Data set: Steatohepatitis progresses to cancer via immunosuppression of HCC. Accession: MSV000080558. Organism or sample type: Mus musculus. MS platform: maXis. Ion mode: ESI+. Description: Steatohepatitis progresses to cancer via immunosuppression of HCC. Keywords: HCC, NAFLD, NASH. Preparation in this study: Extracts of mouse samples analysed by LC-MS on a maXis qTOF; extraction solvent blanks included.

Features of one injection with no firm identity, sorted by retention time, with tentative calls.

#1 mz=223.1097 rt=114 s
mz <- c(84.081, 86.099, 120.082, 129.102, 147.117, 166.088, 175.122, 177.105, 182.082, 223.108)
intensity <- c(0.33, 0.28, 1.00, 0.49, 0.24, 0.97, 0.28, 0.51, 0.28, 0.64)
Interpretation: Likely Glycyl-phenylalanine, NCC(=O)NC(Cc1ccccc1)C(=O)O or a close isomer (C11H14N2O3, [M+H]+). Class: Carboxylic acids and derivatives.
Possible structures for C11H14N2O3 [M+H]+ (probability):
- Glycyl-phenylalanine, NCC(=O)NC(Cc1ccccc1)C(=O)O (0.89)
- not listed (0.11)
Fragment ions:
- 84.081 C5H10N+
- 120.082 C8H10N+
- 166.088 C9H12NO2+
- 177.105 C10H13N2O+
- 182.082 C9H12NO3+
- 223.108 C11H15N2O3+ precursor

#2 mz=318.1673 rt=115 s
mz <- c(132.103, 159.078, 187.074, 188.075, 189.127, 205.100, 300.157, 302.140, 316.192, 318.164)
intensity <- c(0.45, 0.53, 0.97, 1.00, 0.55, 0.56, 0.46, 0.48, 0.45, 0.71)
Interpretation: Neutral losses: H2O to 300.157, C5H7NO3 to 189.127.

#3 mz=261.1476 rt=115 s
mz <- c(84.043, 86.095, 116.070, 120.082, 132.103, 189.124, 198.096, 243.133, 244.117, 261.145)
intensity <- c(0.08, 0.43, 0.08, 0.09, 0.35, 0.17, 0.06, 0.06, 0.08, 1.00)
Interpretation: Ion C11H21N2O5+, likely [M+H]+ of C11H20N2O5; structure open.

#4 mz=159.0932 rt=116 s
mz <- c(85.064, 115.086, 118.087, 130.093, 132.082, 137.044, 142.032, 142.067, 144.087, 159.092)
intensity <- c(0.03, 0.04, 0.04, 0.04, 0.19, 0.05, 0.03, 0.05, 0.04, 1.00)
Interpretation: Composition C10H11N2+; not identified further. This scan alone may not settle the call.

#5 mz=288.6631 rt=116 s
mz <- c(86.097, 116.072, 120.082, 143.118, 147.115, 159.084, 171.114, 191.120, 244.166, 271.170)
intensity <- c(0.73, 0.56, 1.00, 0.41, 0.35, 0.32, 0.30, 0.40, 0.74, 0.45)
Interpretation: Small ions: 86.097 C5H12N+. Commonly read as 86.097 (leucine or isoleucine immonium), though other structures fit.

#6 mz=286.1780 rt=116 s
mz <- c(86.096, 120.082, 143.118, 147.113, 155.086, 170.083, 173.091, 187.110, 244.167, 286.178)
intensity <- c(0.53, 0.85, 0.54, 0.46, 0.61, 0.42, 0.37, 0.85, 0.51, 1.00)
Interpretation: Ion C13H24N3O4+, likely [M+H]+ of C13H23N3O4; structure open. This scan alone may not settle the call.
Possible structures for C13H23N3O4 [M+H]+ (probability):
- CC(C)CC(N)C(=O)NCC(=O)N1CCCC1C(=O)O (0.28)
- Ile-Gly-Pro, CCC(C)C(N)C(=O)NCC(=O)N1CCCC1C(=O)O (0.07)
- Gly-Ile-Pro, CCC(C)C(NC(=O)CN)C(=O)N1CCCC1C(=O)O (0.06)
- Gly-Leu-Pro, CC(C)CC(NC(=O)CN)C(=O)N1CCCC1C(=O)O (0.04)
- not listed (0.55)
Fragment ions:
- 86.096 C5H12N+
- 120.082 C8H10N+
- 143.118 C7H15N2O+
- 147.113 C6H15N2O2+
- 155.086 C12H11+
- 170.083 C8H12NO3+
- 173.091 C7H13N2O3+
- 187.110 C8H15N2O3+
- 244.167 C11H22N3O3+
- 286.178 C13H24N3O4+ precursor

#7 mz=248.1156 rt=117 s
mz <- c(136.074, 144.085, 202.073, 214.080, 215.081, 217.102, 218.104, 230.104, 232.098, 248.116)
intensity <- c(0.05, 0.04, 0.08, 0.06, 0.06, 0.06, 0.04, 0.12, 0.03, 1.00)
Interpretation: Tentative composition C10H18NO6+. The call may need more than this one scan.
Possible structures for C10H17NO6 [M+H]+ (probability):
- CCC(C)C(NC(=O)C(O)CC(=O)O)C(=O)O (in silico) (0.09)
- CCC(C)C(NC(=O)CC(O)C(=O)O)C(=O)O (0.03)
- not listed (0.88)
Fragment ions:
- 202.073 C8H12NO5+
- 218.104 C9H16NO5+
- 230.104 C10H16NO5+
- 248.116 C10H18NO6+ precursor

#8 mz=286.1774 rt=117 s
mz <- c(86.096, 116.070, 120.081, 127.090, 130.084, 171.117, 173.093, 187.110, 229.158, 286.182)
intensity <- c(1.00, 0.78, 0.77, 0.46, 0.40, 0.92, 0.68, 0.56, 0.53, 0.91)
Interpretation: Small ions: 120.081 C8H10N+, 86.096 C5H12N+. Commonly read as 120.081 (phenylalanine immonium), 86.096 (leucine or isoleucine immonium), though other structures fit.

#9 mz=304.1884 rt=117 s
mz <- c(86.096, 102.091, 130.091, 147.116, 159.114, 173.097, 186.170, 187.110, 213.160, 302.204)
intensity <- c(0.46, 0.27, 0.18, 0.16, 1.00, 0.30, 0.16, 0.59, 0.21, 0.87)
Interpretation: Ion C13H26N3O5+, likely [M+H]+ of C13H25N3O5; structure open. This scan alone may not settle the call.
Fragment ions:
- 86.096 C5H12N+
- 102.091 C5H12NO+
- 159.114 C7H15N2O2+
- 173.097 C12H13O+
- 187.110 C8H15N2O3+
- 213.160 C11H21N2O2+

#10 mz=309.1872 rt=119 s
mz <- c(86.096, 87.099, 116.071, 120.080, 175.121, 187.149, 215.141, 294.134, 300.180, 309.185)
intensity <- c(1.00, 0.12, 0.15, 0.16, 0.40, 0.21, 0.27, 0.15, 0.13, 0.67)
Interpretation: Small ions: 116.071 C5H10NO2+, 86.096 C5H12N+. Commonly read as 86.096 (leucine or isoleucine immonium), though other structures fit.

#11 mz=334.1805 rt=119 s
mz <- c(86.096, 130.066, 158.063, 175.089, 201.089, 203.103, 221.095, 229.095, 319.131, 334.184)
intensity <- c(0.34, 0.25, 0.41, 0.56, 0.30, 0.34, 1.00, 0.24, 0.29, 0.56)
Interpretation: Small ions: 130.066 C9H8N+, 86.096 C5H12N+. Commonly read as 130.066 (indole methylene), 86.096 (leucine or isoleucine immonium), though other structures fit.

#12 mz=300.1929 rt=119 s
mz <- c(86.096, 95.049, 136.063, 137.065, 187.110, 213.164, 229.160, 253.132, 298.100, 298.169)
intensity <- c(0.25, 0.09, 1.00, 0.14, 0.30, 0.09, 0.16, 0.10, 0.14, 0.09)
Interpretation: Small ions: 86.096 C5H12N+. Commonly read as 86.096 (leucine or isoleucine immonium), though other structures fit. Formula candidates: C14H26N3O4+ (70% of fragment height).

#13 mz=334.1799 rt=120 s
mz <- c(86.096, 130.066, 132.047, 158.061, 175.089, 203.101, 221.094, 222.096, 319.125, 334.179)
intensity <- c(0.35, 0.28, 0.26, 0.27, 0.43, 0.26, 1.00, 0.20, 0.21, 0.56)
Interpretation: Ion C17H24N3O4+, likely [M+H]+ of C17H23N3O4; structure open. This scan alone may not settle the call.
Fragment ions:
- 86.096 C5H12N+
- 130.066 C9H8N+
- 158.061 C10H8NO+
- 221.094 C11H13N2O3+
- 334.179 C17H24N3O4+ precursor

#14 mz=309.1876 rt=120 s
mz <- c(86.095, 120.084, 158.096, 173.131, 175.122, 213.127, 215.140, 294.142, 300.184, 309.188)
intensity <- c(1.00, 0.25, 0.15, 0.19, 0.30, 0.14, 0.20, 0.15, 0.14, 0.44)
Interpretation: Small ions: 86.095 C5H12N+. Commonly read as 86.095 (leucine or isoleucine immonium), though other structures fit.

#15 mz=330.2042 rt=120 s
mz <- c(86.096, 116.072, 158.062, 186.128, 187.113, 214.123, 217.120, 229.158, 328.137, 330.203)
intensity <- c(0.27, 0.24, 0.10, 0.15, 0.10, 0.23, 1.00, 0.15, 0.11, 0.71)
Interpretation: Ion C15H28N3O5+, likely [M+H]+ of C15H27N3O5; structure open. This scan alone may not settle the call.
Possible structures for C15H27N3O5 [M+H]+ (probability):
- Thr-Ile-Pro, CCC(C)C(NC(=O)C(N)C(C)O)C(=O)N1CCCC1C(=O)O (0.13)
- Thr-Leu-Pro, CC(C)CC(NC(=O)C(N)C(C)O)C(=O)N1CCCC1C(=O)O (0.12)
- Ile-Thr-Pro, CCC(C)C(N)C(=O)NC(C(=O)N1CCCC1C(=O)O)C(C)O (0.09)
- Leu-Thr-Pro, CC(C)CC(N)C(=O)NC(C(=O)N1CCCC1C(=O)O)C(C)O (0.07)
- not listed (0.59)
Fragment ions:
- 86.096 C5H12N+
- 116.072 C5H10NO2+
- 158.062 C10H8NO+
- 186.128 C13H16N+
- 187.113 C13H15O+
- 214.123 C14H16NO+
- 217.120 C9H17N2O4+
- 229.158 C11H21N2O3+
- 330.203 C15H28N3O5+ precursor

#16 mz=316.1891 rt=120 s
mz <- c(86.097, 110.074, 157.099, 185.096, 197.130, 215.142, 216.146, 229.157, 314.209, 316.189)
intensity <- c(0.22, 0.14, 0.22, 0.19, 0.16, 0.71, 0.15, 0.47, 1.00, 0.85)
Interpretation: Ion C14H26N3O5+, likely [M+H]+ of C14H25N3O5; structure open. This scan alone may not settle the call.
Fragment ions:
- 86.097 C5H12N+
- 157.099 C7H13N2O2+
- 197.130 C10H17N2O2+
- 215.142 C10H19N2O3+
- 229.157 C11H21N2O3+
- 316.189 C14H26N3O5+ precursor

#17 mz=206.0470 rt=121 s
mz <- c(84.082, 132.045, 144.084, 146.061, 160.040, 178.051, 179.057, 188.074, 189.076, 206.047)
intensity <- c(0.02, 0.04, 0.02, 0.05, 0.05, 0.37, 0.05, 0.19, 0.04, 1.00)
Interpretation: [M+H]+ of C10H7NO4, probably xanthurenic acid, O=C(O)c1cc(O)c2cccc(O)c2n1.
Possible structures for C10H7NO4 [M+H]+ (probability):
- xanthurenic acid, O=C(O)c1cc(O)c2cccc(O)c2n1 (0.73)
- not listed (0.27)
Fragment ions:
- 132.045 C8H6NO+
- 160.040 C9H6NO2+
- 178.051 C9H8NO3+
- 206.047 C10H8NO4+ precursor

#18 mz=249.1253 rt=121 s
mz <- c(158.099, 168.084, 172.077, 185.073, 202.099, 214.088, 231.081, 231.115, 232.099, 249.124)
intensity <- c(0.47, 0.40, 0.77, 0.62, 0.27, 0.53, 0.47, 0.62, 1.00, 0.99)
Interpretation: Tentative composition C13H17N2O3+.
Fragment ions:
- 158.099 C11H12N+
- 172.077 C11H10NO+
- 185.073 C11H9N2O+
- 214.088 C13H12NO2+
- 231.115 C13H15N2O2+
- 232.099 C13H14NO3+
- 249.124 C13H17N2O3+ precursor

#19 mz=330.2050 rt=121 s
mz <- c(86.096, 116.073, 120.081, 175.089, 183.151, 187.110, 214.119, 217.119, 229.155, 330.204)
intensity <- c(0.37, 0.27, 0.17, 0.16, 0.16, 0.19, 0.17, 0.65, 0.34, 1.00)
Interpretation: Ion C15H28N3O5+, likely [M+H]+ of C15H27N3O5; structure open. This scan alone may not settle the call.
Possible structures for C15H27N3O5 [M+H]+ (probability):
- Thr-Ile-Pro, CCC(C)C(NC(=O)C(N)C(C)O)C(=O)N1CCCC1C(=O)O (0.11)
- Thr-Leu-Pro, CC(C)CC(NC(=O)C(N)C(C)O)C(=O)N1CCCC1C(=O)O (0.11)
- Ile-Thr-Pro, CCC(C)C(N)C(=O)NC(C(=O)N1CCCC1C(=O)O)C(C)O (0.08)
- Leu-Thr-Pro, CC(C)CC(N)C(=O)NC(C(=O)N1CCCC1C(=O)O)C(C)O (0.06)
- not listed (0.64)
Fragment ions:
- 86.096 C5H12N+
- 120.081 C8H10N+
- 175.089 C10H11N2O+
- 183.151 C10H19N2O+
- 187.110 C8H15N2O3+
- 214.119 C9H16N3O3+
- 217.119 C9H17N2O4+
- 229.155 C11H21N2O3+
- 330.204 C15H28N3O5+ precursor

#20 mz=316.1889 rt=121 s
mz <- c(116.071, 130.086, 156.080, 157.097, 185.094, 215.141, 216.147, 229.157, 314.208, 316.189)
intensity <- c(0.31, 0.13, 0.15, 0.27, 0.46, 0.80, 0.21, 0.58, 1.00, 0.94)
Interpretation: Ion C14H26N3O5+, likely [M+H]+ of C14H25N3O5; structure open. This scan alone may not settle the call.
Fragment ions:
- 116.071 C5H10NO2+
- 130.086 C6H12NO2+
- 157.097 C7H13N2O2+
- 185.094 C8H13N2O3+
- 215.141 C10H19N2O3+
- 229.157 C11H21N2O3+
- 316.189 C14H26N3O5+ precursor

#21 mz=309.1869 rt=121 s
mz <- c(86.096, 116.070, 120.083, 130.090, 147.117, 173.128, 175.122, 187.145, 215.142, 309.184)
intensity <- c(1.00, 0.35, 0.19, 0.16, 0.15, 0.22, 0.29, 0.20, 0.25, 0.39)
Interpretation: Small ions: 116.070 C5H10NO2+, 86.096 C5H12N+. Commonly read as 86.096 (leucine or isoleucine immonium), though other structures fit.

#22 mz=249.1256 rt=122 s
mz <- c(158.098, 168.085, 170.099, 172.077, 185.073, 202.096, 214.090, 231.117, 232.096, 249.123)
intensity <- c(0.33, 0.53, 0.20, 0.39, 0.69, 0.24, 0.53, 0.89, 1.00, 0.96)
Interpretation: Tentative composition C13H17N2O3+. This ion alone may not settle the call.

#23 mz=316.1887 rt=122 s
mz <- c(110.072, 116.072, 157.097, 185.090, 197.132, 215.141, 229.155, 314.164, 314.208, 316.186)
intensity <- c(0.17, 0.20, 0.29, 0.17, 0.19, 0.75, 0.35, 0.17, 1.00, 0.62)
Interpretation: Ion C14H26N3O5+, likely [M+H]+ of C14H25N3O5; structure open. This scan alone may not settle the call.
Fragment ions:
- 110.072 C5H8N3+
- 116.072 C5H10NO2+
- 157.097 C7H13N2O2+
- 215.141 C10H19N2O3+
- 229.155 C11H21N2O3+
- 316.186 C14H26N3O5+ precursor

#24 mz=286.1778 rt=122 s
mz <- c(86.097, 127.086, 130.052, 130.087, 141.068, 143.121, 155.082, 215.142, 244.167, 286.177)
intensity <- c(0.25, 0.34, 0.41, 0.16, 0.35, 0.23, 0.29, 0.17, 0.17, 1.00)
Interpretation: Ion C13H24N3O4+, likely [M+H]+ of C13H23N3O4; structure open. This scan alone may not settle the call.
Possible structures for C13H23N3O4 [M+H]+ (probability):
- Gly-Leu-Pro, CC(C)CC(NC(=O)CN)C(=O)N1CCCC1C(=O)O (0.07)
- Gly-Ile-Pro, CCC(C)C(NC(=O)CN)C(=O)N1CCCC1C(=O)O (0.05)
- not listed (0.88)
Fragment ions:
- 86.097 C5H12N+
- 127.086 C6H11N2O+
- 130.052 C5H8NO3+
- 130.087 C6H12NO2+
- 141.068 C6H9N2O2+
- 155.082 C7H11N2O2+
- 215.142 C10H19N2O3+
- 244.167 C11H22N3O3+
- 286.177 C13H24N3O4+ precursor

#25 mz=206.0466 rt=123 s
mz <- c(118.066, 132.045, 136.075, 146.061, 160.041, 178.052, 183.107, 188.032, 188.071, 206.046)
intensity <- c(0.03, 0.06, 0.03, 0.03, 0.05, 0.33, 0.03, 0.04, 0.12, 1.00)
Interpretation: Ion C10H8NO4+, likely [M+H]+ of C10H7NO4; structure open.
Possible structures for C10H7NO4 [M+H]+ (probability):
- xanthurenic acid, O=C(O)c1cc(O)c2cccc(O)c2n1 (0.26)
- not listed (0.74)
Fragment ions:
- 118.066 C8H8N+
- 132.045 C8H6NO+
- 160.041 C9H6NO2+
- 178.052 C9H8NO3+
- 206.046 C10H8NO4+ precursor

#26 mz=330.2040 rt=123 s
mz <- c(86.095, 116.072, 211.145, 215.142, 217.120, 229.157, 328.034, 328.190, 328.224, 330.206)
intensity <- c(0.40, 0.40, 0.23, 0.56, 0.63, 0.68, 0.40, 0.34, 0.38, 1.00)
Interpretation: Ion C15H28N3O5+, likely [M+H]+ of C15H27N3O5; structure open. This scan alone may not settle the call.
Possible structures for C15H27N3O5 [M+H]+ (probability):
- Thr-Leu-Pro, CC(C)CC(NC(=O)C(N)C(C)O)C(=O)N1CCCC1C(=O)O (0.07)
- Thr-Ile-Pro, CCC(C)C(NC(=O)C(N)C(C)O)C(=O)N1CCCC1C(=O)O (0.05)
- not listed (0.88)
Fragment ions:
- 116.072 C5H10NO2+
- 211.145 C11H19N2O2+
- 215.142 C10H19N2O3+
- 217.120 C9H17N2O4+
- 229.157 C11H21N2O3+
- 330.206 C15H28N3O5+ precursor

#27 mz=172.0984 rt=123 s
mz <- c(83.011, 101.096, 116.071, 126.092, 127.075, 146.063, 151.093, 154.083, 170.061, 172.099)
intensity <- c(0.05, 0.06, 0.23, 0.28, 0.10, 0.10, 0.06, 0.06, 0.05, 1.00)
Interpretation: Ion C8H14NO3+, likely [M+H]+ of C8H13NO3; structure open.

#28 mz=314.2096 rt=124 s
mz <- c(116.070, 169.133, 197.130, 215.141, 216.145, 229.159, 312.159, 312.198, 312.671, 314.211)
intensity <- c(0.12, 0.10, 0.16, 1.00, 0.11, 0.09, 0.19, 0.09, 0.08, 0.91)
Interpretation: Ion C15H28N3O4+, likely [M+H]+ of C15H27N3O4; structure open.
Fragment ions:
- 169.133 C9H17N2O+
- 197.130 C10H17N2O2+
- 215.141 C10H19N2O3+
- 314.211 C15H28N3O4+ precursor

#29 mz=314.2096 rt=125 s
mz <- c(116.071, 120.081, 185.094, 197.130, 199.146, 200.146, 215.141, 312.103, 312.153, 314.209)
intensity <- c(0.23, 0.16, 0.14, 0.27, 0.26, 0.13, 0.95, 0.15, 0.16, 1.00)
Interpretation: Ion C15H28N3O4+, likely [M+H]+ of C15H27N3O4; structure open.
Possible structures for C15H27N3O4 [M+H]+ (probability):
- Val-Pro-Val, CC(C)C(N)C(=O)N1CCCC1C(=O)NC(C(=O)O)C(C)C (0.35)
- Val-Val-Pro, CC(C)C(N)C(=O)NC(C(=O)N1CCCC1C(=O)O)C(C)C (0.06)
- not listed (0.59)
Fragment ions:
- 116.071 C5H10NO2+
- 120.081 C8H10N+
- 185.094 C8H13N2O3+
- 197.130 C10H17N2O2+
- 199.146 C10H19N2O2+
- 200.146 C14H18N+
- 215.141 C10H19N2O3+
- 314.209 C15H28N3O4+ precursor

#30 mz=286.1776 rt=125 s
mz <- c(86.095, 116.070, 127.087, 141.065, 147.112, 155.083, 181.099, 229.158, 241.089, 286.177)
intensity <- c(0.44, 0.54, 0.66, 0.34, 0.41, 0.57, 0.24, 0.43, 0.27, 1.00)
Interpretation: Composition C13H24N3O4+; not identified further. This scan alone may not settle the call.
